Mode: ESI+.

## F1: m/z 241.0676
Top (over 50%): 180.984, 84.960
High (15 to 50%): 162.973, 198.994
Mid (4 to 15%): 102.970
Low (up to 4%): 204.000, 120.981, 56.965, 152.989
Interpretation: Reads as inorganic or metal-containing ion.

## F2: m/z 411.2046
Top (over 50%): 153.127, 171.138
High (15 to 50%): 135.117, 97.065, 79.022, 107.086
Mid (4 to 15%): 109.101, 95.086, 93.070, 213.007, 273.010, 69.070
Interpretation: Low-mass fragments fit 171.138 C10H19O2+, 153.127 C10H17O+, 135.117 C10H15+, 109.101 C8H13+, 107.086 C8H11+, 97.065 C6H9O+, 95.086 C7H11+, 93.070 C7H9+. Candidate ion formulas, none certain: C18H35O8S+ 0.18.

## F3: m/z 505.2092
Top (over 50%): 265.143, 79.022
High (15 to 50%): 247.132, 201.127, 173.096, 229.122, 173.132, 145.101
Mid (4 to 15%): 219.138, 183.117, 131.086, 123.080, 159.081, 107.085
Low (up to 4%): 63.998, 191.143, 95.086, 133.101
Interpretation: Low-mass fragments fit 173.132 C13H17+, 145.101 C11H13+, 131.086 C10H11+, 123.080 C8H11O+, 107.085 C8H11+. Candidate ion formulas, none certain: C23H37O10S+ 0.48.

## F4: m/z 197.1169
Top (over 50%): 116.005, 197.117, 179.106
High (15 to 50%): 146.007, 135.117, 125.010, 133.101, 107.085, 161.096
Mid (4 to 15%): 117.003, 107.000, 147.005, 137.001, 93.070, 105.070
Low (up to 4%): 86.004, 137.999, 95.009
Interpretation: Losses from the precursor: H2O to 179.106, 2 H2O to 161.096, CH2O2 + H2O to 133.101. Assigned ions: 179.106 C11H15O2+, 161.096 C11H13O+, 135.117 C10H15+, 133.101 C10H13+, 107.085 C8H11+, 93.070 C7H9+. The ion is C11H17O3+. Some main peaks are unassigned, so the spectrum may be mixed.

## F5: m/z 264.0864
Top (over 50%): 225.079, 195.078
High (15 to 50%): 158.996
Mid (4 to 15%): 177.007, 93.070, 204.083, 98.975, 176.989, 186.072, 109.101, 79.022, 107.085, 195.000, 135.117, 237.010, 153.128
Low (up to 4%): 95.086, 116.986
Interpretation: Low-mass fragments fit 107.085 C8H11+, 93.070 C7H9+.

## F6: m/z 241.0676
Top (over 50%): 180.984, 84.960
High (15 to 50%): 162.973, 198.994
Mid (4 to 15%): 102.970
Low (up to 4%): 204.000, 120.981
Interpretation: Reads as inorganic or metal-containing ion.

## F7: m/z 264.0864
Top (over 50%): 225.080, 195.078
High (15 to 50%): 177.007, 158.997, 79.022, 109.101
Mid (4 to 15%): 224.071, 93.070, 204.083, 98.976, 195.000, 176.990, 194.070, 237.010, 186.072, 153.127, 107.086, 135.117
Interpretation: Low-mass fragments fit 107.086 C8H11+, 93.070 C7H9+.

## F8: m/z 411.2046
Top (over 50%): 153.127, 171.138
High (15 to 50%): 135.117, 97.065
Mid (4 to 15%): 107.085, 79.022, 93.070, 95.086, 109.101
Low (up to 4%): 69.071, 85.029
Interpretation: Low-mass fragments fit 171.138 C10H19O2+, 153.127 C10H17O+, 135.117 C10H15+, 109.101 C8H13+, 107.085 C8H11+, 97.065 C6H9O+, 95.086 C7H11+, 93.070 C7H9+. Candidate ion formulas, none certain: C18H35O8S+ 0.13.

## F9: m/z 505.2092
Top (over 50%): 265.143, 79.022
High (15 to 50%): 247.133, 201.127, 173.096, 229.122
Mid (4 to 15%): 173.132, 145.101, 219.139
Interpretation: Low-mass fragments fit 173.132 C13H17+, 145.101 C11H13+. Candidate ion formulas, none certain: C23H37O10S+ 0.54.

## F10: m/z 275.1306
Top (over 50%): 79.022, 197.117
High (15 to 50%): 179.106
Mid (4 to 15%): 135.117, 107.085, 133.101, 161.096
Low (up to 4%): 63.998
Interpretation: Low-mass fragments fit 135.117 C10H15+. Candidate ion formulas, none certain: C13H23O4S+ 0.78. Top candidate: [M+H]+ of C13H22O4S.

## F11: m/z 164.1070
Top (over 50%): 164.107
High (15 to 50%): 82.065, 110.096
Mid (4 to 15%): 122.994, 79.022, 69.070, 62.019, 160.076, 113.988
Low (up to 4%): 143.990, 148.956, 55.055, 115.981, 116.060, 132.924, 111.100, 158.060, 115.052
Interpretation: Peaks explained: 110.096 C7H12N+, 82.065 C5H8N+, 69.070 C5H9+, 55.055 C4H7+. The ion is C10H14NO+.

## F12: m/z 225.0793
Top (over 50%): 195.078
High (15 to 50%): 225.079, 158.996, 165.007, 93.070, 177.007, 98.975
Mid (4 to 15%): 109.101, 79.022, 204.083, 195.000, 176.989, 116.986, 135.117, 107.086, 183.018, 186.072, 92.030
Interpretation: Losses from the precursor: C6H10O4 to 79.022. Low-mass fragments fit 109.101 C8H13+, 107.086 C8H11+, 93.070 C7H9+.

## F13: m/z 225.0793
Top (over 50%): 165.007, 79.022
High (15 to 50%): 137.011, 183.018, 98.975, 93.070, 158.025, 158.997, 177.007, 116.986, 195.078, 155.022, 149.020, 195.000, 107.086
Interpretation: Losses from the precursor: C6H10O4 to 79.022. Low-mass fragments fit 107.086 C8H11+, 93.070 C7H9+.

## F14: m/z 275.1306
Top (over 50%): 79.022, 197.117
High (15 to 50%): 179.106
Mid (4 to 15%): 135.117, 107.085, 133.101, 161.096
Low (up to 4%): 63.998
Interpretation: Candidate ion formulas, none certain: C13H23O4S+ 0.80. Top candidate: [M+H]+ of C13H22O4S. Assuming C13H23O4S+: peaks explained: 197.117 C11H17O3+, 179.106 C11H15O2+, 135.117 C10H15+, 79.022 C2H7OS+.

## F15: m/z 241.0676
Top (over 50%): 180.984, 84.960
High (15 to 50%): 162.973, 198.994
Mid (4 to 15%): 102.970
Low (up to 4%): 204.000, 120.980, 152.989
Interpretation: Reads as inorganic or metal-containing ion.

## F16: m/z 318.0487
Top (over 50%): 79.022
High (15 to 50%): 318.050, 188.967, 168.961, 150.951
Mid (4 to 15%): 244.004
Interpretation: Candidate ion formulas, none certain: C8H16NO10S+ 0.19.

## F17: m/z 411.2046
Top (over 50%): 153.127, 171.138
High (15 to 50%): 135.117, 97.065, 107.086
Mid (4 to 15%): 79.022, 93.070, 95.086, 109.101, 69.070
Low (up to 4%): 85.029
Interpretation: Low-mass fragments fit 171.138 C10H19O2+, 153.127 C10H17O+, 135.117 C10H15+, 109.101 C8H13+, 107.086 C8H11+, 97.065 C6H9O+, 95.086 C7H11+, 93.070 C7H9+. Candidate ion formulas, none certain: C18H35O8S+ 0.17.

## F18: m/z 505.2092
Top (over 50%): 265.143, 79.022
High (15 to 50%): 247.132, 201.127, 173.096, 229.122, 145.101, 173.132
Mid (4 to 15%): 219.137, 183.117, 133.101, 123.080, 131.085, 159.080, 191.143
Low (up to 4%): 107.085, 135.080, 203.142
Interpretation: Low-mass fragments fit 173.132 C13H17+, 145.101 C11H13+. Candidate ion formulas, none certain: C23H37O10S+ 0.54. Top candidate: [M+H]+ of C23H36O10S.

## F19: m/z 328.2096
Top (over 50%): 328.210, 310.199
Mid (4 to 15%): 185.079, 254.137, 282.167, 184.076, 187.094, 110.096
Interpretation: Losses from the precursor: H2O to 310.199. The ion is C20H27N2O2+. The selected precursor is its M+1 isotope peak.

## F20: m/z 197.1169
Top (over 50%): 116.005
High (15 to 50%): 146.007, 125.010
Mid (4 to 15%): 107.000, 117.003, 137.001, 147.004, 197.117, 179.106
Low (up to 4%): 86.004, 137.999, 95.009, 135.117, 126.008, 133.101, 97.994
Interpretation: The ion is C11H17O3+. Some main peaks are unassigned, so the spectrum may be mixed.

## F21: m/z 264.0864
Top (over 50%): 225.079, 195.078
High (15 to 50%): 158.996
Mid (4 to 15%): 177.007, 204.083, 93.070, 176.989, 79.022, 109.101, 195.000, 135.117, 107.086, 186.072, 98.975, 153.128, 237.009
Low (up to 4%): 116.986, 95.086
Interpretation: Low-mass fragments fit 107.086 C8H11+, 93.070 C7H9+.

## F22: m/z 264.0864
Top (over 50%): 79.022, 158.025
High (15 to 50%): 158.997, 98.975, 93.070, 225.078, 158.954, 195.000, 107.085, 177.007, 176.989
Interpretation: Low-mass fragments fit 107.085 C8H11+, 93.070 C7H9+.

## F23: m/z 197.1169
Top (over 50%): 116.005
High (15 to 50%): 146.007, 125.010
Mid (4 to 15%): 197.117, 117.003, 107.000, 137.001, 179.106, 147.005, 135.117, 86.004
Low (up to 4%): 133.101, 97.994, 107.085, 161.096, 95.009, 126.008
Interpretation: The ion is C11H17O3+. Some main peaks are unassigned, so the spectrum may be mixed.

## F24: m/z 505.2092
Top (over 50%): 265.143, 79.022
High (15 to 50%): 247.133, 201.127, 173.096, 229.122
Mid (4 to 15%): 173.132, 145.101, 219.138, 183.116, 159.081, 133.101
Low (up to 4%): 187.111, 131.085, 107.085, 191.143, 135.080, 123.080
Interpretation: Low-mass fragments fit 173.132 C13H17+, 145.101 C11H13+. Candidate ion formulas, none certain: C23H37O10S+ 0.51.

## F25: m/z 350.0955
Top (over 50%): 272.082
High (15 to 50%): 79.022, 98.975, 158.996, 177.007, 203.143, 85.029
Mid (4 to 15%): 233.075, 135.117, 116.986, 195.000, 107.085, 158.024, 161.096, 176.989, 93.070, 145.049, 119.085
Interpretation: Low-mass fragments fit 145.049 C6H9O4+, 135.117 C10H15+, 119.085 C9H11+, 107.085 C8H11+, 93.070 C7H9+, 85.029 C4H5O2+.
